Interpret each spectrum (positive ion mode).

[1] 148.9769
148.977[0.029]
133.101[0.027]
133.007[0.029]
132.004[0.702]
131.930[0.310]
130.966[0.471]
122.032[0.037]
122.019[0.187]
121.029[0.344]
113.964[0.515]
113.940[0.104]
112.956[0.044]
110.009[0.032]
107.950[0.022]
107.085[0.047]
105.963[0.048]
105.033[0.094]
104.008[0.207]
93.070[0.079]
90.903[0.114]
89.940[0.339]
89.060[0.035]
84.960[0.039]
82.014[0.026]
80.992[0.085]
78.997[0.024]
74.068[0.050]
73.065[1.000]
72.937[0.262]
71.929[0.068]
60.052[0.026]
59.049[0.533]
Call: No confident formula. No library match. RT = 0.8 min

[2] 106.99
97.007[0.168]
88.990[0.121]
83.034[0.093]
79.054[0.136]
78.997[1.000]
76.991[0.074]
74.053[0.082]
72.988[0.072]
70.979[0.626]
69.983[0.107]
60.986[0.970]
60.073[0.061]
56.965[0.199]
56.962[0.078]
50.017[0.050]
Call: Reads as inorganic or metal-containing ion. Confidence 0.80. RT = 0.8 min

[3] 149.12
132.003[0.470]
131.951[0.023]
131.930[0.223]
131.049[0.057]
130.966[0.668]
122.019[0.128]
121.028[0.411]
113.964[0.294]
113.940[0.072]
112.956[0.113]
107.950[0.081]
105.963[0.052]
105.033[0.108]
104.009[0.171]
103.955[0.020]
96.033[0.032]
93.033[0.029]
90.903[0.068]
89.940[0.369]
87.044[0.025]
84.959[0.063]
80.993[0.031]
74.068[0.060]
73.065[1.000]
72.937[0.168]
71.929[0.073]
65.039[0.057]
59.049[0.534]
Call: No confident formula. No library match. RT = 0.8 min

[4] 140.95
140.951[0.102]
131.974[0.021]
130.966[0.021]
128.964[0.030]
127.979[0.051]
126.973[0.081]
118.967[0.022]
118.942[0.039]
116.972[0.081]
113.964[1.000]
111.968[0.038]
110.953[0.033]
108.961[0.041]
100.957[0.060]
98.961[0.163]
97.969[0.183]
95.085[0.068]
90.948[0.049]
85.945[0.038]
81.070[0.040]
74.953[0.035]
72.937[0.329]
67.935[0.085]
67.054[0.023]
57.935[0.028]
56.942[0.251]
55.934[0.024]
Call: Reads as inorganic or metal-containing ion. Confidence 0.80. RT = 0.8 min

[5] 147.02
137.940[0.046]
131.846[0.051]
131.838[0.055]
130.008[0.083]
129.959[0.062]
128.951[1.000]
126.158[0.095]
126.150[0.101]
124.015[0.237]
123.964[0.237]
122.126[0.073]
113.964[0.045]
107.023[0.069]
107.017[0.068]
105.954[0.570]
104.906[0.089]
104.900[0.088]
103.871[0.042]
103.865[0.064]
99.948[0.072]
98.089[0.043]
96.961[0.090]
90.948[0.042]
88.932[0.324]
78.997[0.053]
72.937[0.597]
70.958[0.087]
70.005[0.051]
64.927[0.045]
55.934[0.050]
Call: Reads as inorganic or metal-containing ion. Confidence 0.80. RT = 0.4 min

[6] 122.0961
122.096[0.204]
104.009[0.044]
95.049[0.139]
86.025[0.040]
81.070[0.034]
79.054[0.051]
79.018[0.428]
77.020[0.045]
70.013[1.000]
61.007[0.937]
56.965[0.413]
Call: Small ions: 79.054 C6H7+. No confident formula. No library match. RT = 0.4 min

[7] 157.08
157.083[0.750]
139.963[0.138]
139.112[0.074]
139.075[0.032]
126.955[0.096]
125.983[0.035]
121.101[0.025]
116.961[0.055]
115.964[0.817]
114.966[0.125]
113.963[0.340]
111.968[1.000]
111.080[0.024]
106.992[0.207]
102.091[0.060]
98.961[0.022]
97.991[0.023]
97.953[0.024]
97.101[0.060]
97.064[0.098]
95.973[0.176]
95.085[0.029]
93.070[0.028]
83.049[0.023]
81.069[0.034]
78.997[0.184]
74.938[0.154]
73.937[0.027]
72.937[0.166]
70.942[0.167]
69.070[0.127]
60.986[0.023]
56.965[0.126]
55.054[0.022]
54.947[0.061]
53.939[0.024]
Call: Small ions: 97.101 C7H13+, 69.070 C5H9+. No confident formula. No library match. RT = 0.2 min

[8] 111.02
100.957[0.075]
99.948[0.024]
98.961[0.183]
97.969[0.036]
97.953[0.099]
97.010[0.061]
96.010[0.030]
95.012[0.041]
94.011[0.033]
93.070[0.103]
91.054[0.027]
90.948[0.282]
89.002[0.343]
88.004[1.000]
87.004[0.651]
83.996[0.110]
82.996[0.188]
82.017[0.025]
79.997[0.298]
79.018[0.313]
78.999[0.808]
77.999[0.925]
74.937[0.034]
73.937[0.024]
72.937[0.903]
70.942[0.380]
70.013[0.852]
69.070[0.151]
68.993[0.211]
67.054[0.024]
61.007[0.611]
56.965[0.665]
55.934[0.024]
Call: No confident formula. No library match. RT = 0.8 min

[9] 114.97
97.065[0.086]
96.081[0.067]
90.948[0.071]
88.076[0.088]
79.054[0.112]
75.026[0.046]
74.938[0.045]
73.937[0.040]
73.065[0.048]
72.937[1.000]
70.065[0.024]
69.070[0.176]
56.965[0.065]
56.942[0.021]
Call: Reads as iron adduct ion (FeH3N4+). Confidence 0.96. RT = 0.3 min

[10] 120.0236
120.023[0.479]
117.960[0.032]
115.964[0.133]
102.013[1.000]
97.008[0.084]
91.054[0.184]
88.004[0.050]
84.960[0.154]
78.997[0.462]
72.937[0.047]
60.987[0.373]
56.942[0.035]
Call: No confident formula. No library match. RT = 0.8 min

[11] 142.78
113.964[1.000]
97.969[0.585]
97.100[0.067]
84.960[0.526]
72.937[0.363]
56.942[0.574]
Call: Reads as inorganic or metal-containing ion. Confidence 0.80. RT = 0.4 min

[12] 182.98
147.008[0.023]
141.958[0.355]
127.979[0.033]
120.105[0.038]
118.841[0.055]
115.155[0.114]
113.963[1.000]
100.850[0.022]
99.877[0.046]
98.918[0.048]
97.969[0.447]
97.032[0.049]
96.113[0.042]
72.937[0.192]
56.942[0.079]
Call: Reads as inorganic or metal-containing ion. Confidence 0.80. RT = 0.7 min

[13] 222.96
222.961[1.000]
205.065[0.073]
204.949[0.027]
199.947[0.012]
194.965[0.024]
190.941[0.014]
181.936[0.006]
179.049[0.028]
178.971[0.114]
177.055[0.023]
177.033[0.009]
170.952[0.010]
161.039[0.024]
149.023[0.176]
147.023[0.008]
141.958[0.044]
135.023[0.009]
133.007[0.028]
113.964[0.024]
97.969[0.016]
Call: No confident formula. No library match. RT = 0.8 min

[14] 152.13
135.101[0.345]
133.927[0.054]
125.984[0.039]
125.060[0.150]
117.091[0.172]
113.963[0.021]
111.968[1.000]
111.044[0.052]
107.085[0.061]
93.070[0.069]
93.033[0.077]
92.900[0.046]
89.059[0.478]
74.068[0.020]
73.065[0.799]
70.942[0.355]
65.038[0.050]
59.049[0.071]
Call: Small ions: 107.085 C8H11+. No confident formula. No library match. RT = 0.3 min

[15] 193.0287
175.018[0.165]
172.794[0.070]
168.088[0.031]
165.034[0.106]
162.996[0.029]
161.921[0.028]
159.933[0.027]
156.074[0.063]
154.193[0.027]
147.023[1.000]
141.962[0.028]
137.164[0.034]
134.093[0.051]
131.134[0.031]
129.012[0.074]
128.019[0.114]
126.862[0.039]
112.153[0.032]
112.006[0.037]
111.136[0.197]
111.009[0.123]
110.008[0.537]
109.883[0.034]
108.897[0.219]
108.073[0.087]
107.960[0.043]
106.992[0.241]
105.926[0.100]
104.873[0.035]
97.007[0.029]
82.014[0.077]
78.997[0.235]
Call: No confident formula. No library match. RT = 0.8 min

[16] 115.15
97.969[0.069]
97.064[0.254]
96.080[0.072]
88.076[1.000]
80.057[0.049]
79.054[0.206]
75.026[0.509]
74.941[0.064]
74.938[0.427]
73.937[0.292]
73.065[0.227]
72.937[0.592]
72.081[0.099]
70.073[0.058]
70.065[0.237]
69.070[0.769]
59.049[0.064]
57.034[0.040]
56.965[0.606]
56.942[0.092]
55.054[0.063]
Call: No confident formula. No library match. RT = 0.4 min

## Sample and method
Organisms in the study include: Bacteria, Fungi
MS platform: Q Exactive Plus
Study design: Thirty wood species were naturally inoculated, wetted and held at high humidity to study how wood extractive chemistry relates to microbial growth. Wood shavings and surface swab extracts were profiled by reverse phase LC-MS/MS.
Extract: 50% methanol soak
Method: reverse phase LC-MS/MS, Q Exactive Plus
Material: wood shavings extract
Dataset: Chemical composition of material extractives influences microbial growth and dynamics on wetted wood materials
